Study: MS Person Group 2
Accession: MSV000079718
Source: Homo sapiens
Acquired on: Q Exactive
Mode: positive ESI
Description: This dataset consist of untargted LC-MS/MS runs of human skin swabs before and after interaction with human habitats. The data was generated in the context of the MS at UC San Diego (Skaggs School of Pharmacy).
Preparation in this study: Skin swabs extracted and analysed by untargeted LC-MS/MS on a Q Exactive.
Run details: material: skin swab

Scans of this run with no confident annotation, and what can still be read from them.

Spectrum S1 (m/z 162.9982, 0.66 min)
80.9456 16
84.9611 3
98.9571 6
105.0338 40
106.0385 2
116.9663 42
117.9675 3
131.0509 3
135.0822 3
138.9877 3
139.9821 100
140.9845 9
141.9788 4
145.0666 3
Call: Reads as inorganic or metal-containing ion. Confidence 0.80.

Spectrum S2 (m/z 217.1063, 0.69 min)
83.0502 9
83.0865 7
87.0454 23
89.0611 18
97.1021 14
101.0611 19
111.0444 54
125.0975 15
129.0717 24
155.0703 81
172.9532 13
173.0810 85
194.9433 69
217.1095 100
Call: Low-mass fragments fit 97.1021 C7H13+, 83.0865 C6H11+, 83.0502 C5H7O+.

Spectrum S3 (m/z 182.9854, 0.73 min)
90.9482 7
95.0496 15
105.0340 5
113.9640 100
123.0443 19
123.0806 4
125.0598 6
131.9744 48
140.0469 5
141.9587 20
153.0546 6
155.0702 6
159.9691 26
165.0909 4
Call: Probably not a sample metabolite as such: iron adduct ion, FeC5H7N2O2+. This scan alone may not settle the call. Confidence 0.76.

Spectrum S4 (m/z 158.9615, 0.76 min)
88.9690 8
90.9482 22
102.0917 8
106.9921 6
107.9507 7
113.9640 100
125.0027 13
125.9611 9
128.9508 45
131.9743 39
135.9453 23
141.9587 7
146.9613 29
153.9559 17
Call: Reads as inorganic or metal-containing ion. Confidence 0.80.

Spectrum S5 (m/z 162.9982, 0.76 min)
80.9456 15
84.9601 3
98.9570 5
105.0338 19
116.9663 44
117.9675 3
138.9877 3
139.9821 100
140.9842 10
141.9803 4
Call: Reads as inorganic or metal-containing ion. Confidence 0.80.

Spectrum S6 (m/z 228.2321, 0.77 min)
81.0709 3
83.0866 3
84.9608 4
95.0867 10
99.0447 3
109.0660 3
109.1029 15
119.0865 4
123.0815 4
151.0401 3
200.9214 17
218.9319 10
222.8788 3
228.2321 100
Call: Tentative composition C14H30NO+. This scan alone may not settle the call.

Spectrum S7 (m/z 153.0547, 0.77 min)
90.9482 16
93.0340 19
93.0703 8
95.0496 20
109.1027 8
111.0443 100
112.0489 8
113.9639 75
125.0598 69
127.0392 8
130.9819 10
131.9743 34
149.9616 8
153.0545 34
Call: Tentatively Vanillin, COc1cc(C=O)ccc1O or a related isomer (C8H8O3, [M+H]+). Confidence 0.54.
Candidates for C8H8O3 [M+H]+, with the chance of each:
- Vanillin, COc1cc(C=O)ccc1O, p=0.30
- Ortho-Vanillin, COc1cccc(C=O)c1O, p=0.04
- not listed, p=0.66
Peak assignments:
- 93.0340 = C6H5O+ (loss of C2H4O2)
- 95.0496 = C6H7O+ (loss of C2H2O2)
- 111.0443 = C6H7O2+ (loss of C2H2O)
- 125.0598 = C7H9O2+ (loss of CO)
- 127.0392 = C6H7O3+ (loss of C2H2)
- 153.0545 = precursor

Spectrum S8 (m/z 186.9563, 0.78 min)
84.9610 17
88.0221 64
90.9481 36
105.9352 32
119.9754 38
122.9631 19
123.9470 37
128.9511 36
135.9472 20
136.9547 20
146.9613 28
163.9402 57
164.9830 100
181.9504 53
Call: Reads as inorganic or metal-containing ion. Confidence 0.80.

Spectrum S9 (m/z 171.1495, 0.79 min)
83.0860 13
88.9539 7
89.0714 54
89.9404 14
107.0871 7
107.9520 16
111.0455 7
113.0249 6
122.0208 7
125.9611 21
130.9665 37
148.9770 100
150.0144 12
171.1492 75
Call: Tentative composition C9H19N2O+. Much of the strong signal is not assigned to this ion.

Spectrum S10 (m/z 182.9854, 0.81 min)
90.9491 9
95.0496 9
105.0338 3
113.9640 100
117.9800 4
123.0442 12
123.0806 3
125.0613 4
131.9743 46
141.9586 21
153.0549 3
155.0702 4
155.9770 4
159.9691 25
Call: Reads as inorganic or metal-containing ion. Confidence 0.80.

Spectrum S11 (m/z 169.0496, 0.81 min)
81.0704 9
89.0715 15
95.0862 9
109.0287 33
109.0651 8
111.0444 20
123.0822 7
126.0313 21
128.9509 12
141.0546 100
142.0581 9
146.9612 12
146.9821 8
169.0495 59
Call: C8H9O4+; most likely C8H8O4 as [M+H]+. No structure assigned. Confidence 0.79.
Candidates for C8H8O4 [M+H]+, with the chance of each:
- (4-methoxy-6-oxocyclohexa-1,3-dien-1-yl) formate, COC1=CC=C(OC=O)C(=O)C1, p=0.14
- (4-hydroxy-3-methoxyphenyl) formate, COc1cc(OC=O)ccc1O, p=0.05
- 2,6-Dimethoxyquinone, COC1=CC(=O)C=C(OC)C1=O, p=0.04
- not listed, p=0.77
Peak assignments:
- 81.0704 = C6H9+ (loss of C2O4)
- 109.0287 = C6H5O2+ (loss of C2H4O2)
- 111.0444 = C6H7O2+ (loss of C2H2O2)
- 126.0313 = C6H6O3+•
- 141.0546 = C7H9O3+ (loss of CO)
- 169.0495 = precursor

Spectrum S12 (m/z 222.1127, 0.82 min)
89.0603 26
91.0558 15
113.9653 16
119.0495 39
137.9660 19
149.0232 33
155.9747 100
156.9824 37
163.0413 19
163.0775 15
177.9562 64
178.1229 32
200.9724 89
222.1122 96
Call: Tentative composition C12H16NO3+. This scan alone may not settle the call. Much of the strong signal is not assigned to this ion.

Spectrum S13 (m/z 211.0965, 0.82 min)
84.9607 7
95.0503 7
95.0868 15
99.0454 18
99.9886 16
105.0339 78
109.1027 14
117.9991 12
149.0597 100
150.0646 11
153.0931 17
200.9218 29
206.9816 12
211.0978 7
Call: Tentatively 2-(2-Hydroxyethoxy)ethyl benzoate, O=C(OCCOCCO)c1ccccc1 or a related isomer (C11H14O4, [M+H]+). Class: Benzene and substituted derivatives. Confidence 0.52.
Candidates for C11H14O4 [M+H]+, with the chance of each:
- 2-(2-Hydroxyethoxy)ethyl benzoate, O=C(OCCOCCO)c1ccccc1, p=0.43
- not listed, p=0.57
Peak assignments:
- 95.0503 = C6H7O+
- 105.0339 = C7H5O+
- 149.0597 = C9H9O2+ (loss of C2H6O2)
- 211.0978 = precursor

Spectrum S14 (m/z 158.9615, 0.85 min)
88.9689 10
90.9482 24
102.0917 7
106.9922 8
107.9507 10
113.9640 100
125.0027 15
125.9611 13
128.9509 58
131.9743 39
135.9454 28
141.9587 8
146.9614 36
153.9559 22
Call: Reads as inorganic or metal-containing ion. Confidence 0.80.

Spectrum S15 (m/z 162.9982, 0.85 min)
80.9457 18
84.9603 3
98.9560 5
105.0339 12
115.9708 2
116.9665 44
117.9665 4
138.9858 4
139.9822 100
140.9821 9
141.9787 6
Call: Reads as inorganic or metal-containing ion. Confidence 0.80.

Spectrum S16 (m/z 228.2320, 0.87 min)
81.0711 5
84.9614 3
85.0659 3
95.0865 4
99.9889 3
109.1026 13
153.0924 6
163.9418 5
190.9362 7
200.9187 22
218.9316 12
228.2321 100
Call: Tentative composition C14H30NO+. This scan alone may not settle the call.

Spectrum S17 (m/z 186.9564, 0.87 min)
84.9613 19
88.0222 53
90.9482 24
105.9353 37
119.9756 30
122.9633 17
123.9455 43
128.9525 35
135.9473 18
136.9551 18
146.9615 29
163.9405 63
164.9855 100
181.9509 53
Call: Reads as inorganic or metal-containing ion. Confidence 0.80.

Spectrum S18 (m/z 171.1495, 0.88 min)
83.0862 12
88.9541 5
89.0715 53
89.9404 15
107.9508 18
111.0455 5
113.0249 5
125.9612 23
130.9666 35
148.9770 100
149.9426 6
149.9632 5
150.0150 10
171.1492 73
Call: Tentative composition C9H19N2O+. Much of the strong signal is not assigned to this ion.

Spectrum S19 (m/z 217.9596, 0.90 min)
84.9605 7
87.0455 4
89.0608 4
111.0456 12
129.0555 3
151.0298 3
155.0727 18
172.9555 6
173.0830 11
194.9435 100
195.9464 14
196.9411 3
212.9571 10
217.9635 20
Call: Reads as inorganic or metal-containing ion. Confidence 0.80.

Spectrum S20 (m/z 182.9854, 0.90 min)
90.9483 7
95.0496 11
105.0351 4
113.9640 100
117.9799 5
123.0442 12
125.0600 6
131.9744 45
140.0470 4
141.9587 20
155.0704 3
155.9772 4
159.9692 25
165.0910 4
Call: Reads as inorganic or metal-containing ion. This scan alone may not settle the call. Confidence 0.78.

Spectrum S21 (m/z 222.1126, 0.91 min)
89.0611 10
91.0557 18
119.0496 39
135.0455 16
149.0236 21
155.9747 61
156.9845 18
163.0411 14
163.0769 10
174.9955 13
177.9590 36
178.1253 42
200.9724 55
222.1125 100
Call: Tentative composition C12H16NO3+. This scan alone may not settle the call.

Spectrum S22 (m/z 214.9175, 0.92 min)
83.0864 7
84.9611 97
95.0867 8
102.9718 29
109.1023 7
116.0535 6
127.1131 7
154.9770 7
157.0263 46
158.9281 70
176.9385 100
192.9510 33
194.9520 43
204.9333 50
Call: Reads as inorganic or metal-containing ion. Confidence 0.80.

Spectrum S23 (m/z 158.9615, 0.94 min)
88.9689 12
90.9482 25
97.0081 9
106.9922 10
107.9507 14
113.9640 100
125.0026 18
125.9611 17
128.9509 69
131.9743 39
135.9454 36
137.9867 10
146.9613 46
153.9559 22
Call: Reads as inorganic or metal-containing ion. Confidence 0.80.

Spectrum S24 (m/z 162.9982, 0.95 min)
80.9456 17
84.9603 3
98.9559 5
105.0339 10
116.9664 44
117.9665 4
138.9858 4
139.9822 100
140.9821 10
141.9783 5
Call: Reads as inorganic or metal-containing ion. Confidence 0.80.

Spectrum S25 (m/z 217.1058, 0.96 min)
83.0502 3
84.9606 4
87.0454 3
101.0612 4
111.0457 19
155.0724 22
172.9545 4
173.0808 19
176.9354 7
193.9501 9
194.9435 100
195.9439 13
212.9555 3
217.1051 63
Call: Reads as inorganic or metal-containing ion. This scan alone may not settle the call. Confidence 0.73.

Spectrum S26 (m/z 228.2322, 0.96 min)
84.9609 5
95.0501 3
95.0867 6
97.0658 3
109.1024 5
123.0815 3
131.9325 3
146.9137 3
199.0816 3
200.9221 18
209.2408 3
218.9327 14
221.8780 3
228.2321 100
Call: Tentative composition C14H30NO+. This spectrum alone may not be enough to confirm it.

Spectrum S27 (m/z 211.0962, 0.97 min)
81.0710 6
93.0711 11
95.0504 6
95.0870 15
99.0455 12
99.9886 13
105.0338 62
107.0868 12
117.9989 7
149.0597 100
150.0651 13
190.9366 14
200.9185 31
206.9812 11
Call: Tentatively 2-(2-Hydroxyethoxy)ethyl benzoate, O=C(OCCOCCO)c1ccccc1 or a related isomer (C11H14O4, [M+H]+). Class: Benzene and substituted derivatives. Confidence 0.52.
Candidates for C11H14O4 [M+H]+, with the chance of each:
- 2-(2-Hydroxyethoxy)ethyl benzoate, O=C(OCCOCCO)c1ccccc1, p=0.42
- not listed, p=0.58
Peak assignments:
- 81.0710 = C6H9+
- 93.0711 = C7H9+
- 95.0504 = C6H7O+
- 105.0338 = C7H5O+
- 107.0868 = C8H11+
- 149.0597 = C9H9O2+ (loss of C2H6O2)

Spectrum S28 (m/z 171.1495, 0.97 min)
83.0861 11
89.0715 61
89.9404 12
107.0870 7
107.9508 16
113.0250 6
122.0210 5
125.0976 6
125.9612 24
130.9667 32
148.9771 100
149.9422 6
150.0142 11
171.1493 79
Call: Tentative composition C9H19N2O+. Much of the strong signal is not assigned to this ion.

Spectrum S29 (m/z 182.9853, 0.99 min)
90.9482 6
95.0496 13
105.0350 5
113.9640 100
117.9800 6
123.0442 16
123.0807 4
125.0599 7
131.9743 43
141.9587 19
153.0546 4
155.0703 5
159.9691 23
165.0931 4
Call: Reads as inorganic or metal-containing ion. This scan alone may not settle the call. Confidence 0.78.
